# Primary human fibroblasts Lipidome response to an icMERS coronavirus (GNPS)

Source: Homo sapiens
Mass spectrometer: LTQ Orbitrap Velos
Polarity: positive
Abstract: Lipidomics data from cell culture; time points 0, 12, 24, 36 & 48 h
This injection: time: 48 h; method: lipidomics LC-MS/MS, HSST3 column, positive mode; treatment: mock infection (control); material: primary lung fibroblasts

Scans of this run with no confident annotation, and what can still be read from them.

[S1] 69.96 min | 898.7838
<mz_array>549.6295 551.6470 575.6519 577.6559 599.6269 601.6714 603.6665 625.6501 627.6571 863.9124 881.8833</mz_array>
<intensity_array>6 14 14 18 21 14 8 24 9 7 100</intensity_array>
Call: Best ion formula, uncertain: C57H104NO6+. This scan alone may not settle the call.

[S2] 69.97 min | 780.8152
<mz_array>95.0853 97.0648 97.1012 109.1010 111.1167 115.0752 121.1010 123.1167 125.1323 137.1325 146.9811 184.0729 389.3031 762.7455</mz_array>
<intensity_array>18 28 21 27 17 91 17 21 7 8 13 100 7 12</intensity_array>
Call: Fragments with one fitting formula: 137.1325 C10H17+, 125.1323 C9H17+, 123.1167 C9H15+, 121.1010 C9H13+, 111.1167 C8H15+, 109.1010 C8H13+, 97.1012 C7H13+, 95.0853 C7H11+.

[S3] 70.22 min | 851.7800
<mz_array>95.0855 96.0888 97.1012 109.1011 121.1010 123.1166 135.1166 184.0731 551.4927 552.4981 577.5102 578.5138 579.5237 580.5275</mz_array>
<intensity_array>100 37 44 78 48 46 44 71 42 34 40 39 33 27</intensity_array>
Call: Fragments with one fitting formula: 135.1166 C10H15+, 123.1166 C9H15+, 121.1010 C9H13+, 109.1011 C8H13+, 97.1012 C7H13+, 95.0855 C7H11+.

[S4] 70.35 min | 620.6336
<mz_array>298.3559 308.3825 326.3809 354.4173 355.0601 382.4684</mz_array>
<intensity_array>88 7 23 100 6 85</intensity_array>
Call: The ion is C41H82NO2+. This scan alone may not settle the call. Much of the strong signal is not assigned to this ion.

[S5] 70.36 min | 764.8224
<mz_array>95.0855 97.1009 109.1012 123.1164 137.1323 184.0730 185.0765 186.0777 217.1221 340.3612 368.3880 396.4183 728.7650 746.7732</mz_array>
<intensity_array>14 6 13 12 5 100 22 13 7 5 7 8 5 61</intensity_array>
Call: Fragments with one fitting formula: 137.1323 C10H17+, 123.1164 C9H15+, 109.1012 C8H13+, 97.1009 C7H13+, 95.0855 C7H11+.

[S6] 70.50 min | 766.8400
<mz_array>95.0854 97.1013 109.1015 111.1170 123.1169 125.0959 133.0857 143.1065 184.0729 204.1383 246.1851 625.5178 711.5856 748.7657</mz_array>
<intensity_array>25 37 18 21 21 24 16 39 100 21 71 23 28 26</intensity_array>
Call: Fragments with one fitting formula: 123.1169 C9H15+, 111.1170 C8H15+, 109.1015 C8H13+, 97.1013 C7H13+, 95.0854 C7H11+.

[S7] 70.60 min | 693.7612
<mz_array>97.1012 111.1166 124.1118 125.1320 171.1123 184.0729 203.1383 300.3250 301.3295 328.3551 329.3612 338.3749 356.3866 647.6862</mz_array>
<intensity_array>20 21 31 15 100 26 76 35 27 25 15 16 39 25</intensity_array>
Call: Fragments with one fitting formula: 125.1320 C9H17+, 124.1118 C8H14N+, 111.1166 C8H15+, 97.1012 C7H13+.

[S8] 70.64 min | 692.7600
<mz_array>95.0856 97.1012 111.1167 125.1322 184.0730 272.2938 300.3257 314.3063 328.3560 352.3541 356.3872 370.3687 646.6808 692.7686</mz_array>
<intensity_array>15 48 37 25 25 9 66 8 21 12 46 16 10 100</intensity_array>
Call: Fragments with one fitting formula: 125.1322 C9H17+, 111.1167 C8H15+, 97.1012 C7H13+, 95.0856 C7H11+. Candidate ion formulas, none certain: C47H98NO+ (62% of fragment height).

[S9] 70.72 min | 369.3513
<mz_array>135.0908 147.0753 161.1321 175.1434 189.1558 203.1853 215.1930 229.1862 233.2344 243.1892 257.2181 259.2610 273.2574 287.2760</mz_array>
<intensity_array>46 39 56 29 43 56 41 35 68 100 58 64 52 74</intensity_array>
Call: The ion is C27H45+. This scan alone may not settle the call. Much of the strong signal is not assigned to this ion.

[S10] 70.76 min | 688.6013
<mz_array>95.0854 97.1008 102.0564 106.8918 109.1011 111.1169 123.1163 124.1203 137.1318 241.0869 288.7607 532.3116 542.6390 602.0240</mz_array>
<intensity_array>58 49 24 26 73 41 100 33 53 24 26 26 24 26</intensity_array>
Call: Best ion formula, uncertain: C47H78NO2+. Confidence 0.61.
Fragment ions: 137.1318 = C10H17+ | 123.1163 = C9H15+ | 111.1169 = C8H15+ | 109.1011 = C8H13+ | 97.1008 = C7H13+ | 95.0854 = C7H11+

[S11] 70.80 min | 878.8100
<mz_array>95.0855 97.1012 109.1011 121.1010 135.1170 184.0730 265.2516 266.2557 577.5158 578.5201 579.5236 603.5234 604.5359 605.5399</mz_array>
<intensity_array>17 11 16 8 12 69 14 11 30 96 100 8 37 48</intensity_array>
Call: Fragments with one fitting formula: 135.1170 C10H15+, 121.1010 C9H13+, 109.1011 C8H13+, 97.1012 C7H13+, 95.0855 C7H11+.

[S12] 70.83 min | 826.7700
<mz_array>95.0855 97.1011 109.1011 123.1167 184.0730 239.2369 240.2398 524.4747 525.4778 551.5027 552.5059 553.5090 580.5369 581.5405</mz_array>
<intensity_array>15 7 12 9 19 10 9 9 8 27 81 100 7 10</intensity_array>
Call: Fragments with one fitting formula: 123.1167 C9H15+, 109.1011 C8H13+, 97.1011 C7H13+, 95.0855 C7H11+.

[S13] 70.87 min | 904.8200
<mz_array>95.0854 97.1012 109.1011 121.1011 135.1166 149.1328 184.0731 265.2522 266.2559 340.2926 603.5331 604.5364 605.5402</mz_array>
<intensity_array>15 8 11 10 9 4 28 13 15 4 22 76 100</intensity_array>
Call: Best ion formula, uncertain: C57H108NO6+. What was isolated is the M+2 isotope of that ion. Confidence 0.79.

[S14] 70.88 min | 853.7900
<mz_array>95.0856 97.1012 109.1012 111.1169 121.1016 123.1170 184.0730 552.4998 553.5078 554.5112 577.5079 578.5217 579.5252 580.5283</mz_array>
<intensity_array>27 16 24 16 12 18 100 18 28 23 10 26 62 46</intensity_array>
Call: Fragments with one fitting formula: 123.1170 C9H15+, 121.1016 C9H13+, 111.1169 C8H15+, 109.1012 C8H13+, 97.1012 C7H13+, 95.0856 C7H11+.

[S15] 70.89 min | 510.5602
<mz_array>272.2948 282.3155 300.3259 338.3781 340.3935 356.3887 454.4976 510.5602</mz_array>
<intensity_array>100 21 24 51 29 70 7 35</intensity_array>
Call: C34H72NO+; most likely C34H72NO as [M]+. No structure assigned. Confidence 0.77.
Fragment ions: 510.5602 = C34H72NO+ (precursor) | 454.4976 = C30H64NO+ (loss of C4H8) | 356.3887 = C23H50NO+ | 340.3935 = C23H50N+ | 338.3781 = C23H48N+ | 300.3259 = C19H42NO+ | 282.3155 = C19H40N+ | 272.2948 = C17H38NO+
Chance of each structure for C34H72NO [M]+: CCCCCCCCCCCCCCCCC[N+](CCO)(CCCC)CCCCCCCCCCC (in silico) (0.14) | something else (0.86)
